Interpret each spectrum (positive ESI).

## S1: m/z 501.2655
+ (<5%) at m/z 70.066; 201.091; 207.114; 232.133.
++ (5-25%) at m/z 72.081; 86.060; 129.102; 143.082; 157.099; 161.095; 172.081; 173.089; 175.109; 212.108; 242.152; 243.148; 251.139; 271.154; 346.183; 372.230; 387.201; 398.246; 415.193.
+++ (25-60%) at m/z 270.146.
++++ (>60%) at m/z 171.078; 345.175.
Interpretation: Ion formula probably C21H37N6O8+. A better scan would help confirm this. tR 2.3 min.
Assigned peaks: 70.066 = C4H8N+; 72.081 = C4H10N+; 86.060 = C4H8NO+; 129.102 = C6H13N2O+; 143.082 = C6H11N2O2+; 171.078 = C7H11N2O3+; 175.109 = C7H15N2O3+; 201.091 = C13H13O2+; 207.114 = C11H15N2O2+; 212.108 = C14H14NO+; 232.133 = C14H18NO2+; 251.139 = C13H19N2O3+; 270.146 = C12H20N3O4+; 415.193 = C16H27N6O7+

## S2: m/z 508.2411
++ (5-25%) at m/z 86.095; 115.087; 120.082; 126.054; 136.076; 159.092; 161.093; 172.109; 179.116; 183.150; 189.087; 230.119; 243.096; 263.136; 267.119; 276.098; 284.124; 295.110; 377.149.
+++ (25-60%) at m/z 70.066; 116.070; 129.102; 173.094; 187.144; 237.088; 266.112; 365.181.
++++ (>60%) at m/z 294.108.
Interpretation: Low-mass fragments fit 120.082 C8H10N+, 116.070 C5H10NO2+, 115.087 C5H11N2O+, 86.095 C5H12N+, 70.066 C4H8N+. Formula: undetermined. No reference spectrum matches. tR 2.9 min.

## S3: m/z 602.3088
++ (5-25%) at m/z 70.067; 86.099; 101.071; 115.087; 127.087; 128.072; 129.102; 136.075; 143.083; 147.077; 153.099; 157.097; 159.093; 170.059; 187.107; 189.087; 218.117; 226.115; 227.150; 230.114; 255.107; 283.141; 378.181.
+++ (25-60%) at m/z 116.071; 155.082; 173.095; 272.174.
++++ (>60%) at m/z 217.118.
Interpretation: Low-mass fragments fit 128.072 C6H10NO2+, 116.071 C5H10NO2+, 115.087 C5H11N2O+, 101.071 C4H9N2O+. Formula: undetermined. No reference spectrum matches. tR 3.0 min.

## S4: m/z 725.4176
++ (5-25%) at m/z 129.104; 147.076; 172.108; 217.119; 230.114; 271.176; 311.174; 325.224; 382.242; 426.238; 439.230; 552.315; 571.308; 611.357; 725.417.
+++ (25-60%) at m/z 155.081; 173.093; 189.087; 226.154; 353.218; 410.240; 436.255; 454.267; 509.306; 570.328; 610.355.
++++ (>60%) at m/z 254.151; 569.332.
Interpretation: Low-mass fragments fit 147.076 C5H11N2O3+, 129.104 C6H13N2O+. Formula: undetermined. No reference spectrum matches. tR 3.2 min.

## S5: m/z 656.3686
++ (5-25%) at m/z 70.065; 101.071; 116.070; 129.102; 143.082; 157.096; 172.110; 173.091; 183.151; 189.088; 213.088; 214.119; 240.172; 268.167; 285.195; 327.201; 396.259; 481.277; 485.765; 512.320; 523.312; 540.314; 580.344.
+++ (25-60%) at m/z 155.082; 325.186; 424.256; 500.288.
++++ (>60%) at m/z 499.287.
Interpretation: Low-mass fragments fit 116.070 C5H10NO2+, 101.071 C4H9N2O+, 70.065 C4H8N+. Formula: undetermined. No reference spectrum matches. tR 3.3 min.

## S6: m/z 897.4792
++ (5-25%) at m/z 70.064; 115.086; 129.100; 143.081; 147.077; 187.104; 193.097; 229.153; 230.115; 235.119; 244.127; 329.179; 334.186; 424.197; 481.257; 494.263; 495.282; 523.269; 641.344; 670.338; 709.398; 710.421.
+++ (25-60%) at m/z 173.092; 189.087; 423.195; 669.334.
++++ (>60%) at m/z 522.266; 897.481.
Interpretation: Low-mass fragments fit 115.086 C5H11N2O+, 70.064 C4H8N+. Formula: undetermined. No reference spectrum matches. tR 3.5 min.

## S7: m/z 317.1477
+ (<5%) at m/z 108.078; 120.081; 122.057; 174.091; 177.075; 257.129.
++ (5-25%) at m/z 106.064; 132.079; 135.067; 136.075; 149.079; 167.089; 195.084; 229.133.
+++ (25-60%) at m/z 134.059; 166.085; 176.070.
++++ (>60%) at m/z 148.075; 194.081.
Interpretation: Ion C17H21N2O4+, likely [M+H]+ of C17H20N2O4; structure open. tR 3.8 min.
Chance of each structure for C17H20N2O4 [M+H]+: Cc1c(C=O)[nH]c(Cc2[nH]c(C=O)c(C)c2CCC(=O)O)c1C (in silico) 0.13; Cc1c(C=O)[nH]c(Cc2[nH]c(C=O)c(CCC(=O)O)c2C)c1C (in silico) 0.03; none of these 0.84
Assigned peaks: 106.064 = C7H8N+; 134.059 = C8H8NO+; 136.075 = C8H10NO+; 176.070 = C10H10NO2+; 194.081 = C10H12NO3+; 229.133 = C14H17N2O+; 257.129 = C15H17N2O2+

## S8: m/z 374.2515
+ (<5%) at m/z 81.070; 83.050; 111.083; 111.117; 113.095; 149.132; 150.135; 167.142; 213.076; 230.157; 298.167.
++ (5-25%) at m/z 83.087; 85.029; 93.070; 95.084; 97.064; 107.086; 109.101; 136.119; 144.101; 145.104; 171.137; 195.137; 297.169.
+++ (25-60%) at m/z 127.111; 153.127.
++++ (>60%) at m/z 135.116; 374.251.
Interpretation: Ion C19H36NO6+, likely [M+H]+ of C19H35NO6; structure open. tR 3.9 min.
Chance of each structure for C19H35NO6 [M+H]+: CCCCCC(O)C1CCC(CC(=O)OC(CC(=O)[O-])C[N+](C)(C)C)O1 (in silico) 0.12; none of these 0.88
Assigned peaks: 81.070 = C6H9+; 83.050 = C5H7O+; 83.087 = C6H11+; 85.029 = C4H5O2+; 93.070 = C7H9+; 97.064 = C6H9O+; 107.086 = C8H11+; 109.101 = C8H13+; 111.117 = C8H15+; 127.111 = C8H15O+; 144.101 = C7H14NO2+; 149.132 = C11H17+; 153.127 = C10H17O+; 171.137 = C10H19O2+; 195.137 = C12H19O2+; 297.169 = C16H25O5+; 374.251 = C19H36NO6+ (precursor)

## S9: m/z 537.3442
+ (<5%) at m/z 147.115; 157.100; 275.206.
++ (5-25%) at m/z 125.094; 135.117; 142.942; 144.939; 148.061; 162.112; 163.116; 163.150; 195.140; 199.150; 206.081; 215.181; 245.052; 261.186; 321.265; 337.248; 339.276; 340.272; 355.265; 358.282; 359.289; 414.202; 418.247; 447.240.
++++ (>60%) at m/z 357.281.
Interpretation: Ion C30H49O8+, likely [M+H]+ of C30H48O8; structure open. tR 4.7 min.
Chance of each structure for C30H50O9 [M+H-H2O]+: CC(CCC(=O)O)C1CCC2C3CCC4CC(OC5OC(CO)C(O)C(O)C5O)CCC4(C)C3CC(O)C12C 0.15; chenodeoxycholic acid-3-O-glucoside, CC(CCC(=O)O)C1CCC2C3C(O)CC4CC(OC5OC(CO)C(O)C(O)C5O)CCC4(C)C3CCC12C 0.04; none of these 0.81
Assigned peaks: 135.117 = C10H15+; 157.100 = C12H13+; 199.150 = C15H19+; 215.181 = C16H23+; 261.186 = C17H25O2+; 321.265 = C17H37O5+; 355.265 = C24H35O2+; 357.281 = C24H37O2+

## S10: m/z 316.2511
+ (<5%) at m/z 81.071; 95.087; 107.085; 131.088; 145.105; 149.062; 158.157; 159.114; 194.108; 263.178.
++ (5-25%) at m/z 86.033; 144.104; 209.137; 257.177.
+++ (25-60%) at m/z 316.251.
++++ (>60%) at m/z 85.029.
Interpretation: Composition C17H34NO4+; not identified further. A better scan would help confirm this. tR 4.9 min.
Assigned peaks: 85.029 = C4H5O2+; 257.177 = C14H25O4+; 316.251 = C17H34NO4+ (precursor)

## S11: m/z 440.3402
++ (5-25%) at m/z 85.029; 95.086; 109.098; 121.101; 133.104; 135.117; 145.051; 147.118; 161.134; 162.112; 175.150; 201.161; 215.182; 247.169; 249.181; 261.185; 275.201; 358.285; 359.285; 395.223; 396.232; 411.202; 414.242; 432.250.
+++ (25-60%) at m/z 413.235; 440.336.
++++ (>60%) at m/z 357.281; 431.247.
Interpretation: Low-mass fragments fit 135.117 C10H15+, 95.086 C7H11+, 85.029 C4H5O2+. Formula: undetermined. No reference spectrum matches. tR 6.0 min.

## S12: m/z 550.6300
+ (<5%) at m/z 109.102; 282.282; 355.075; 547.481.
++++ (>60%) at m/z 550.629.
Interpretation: Ion formula probably C38H80N+. tR 9.8 min.

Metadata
Organism: Acinonyx jubatus
MS platform: maXis
Sample: treatment: Special Beef diet; health: unhealthy (liver necrosis syndrome or other condition); material: feces
Study: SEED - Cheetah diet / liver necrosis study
Tags: cheetah, liver, diet, food, fecal
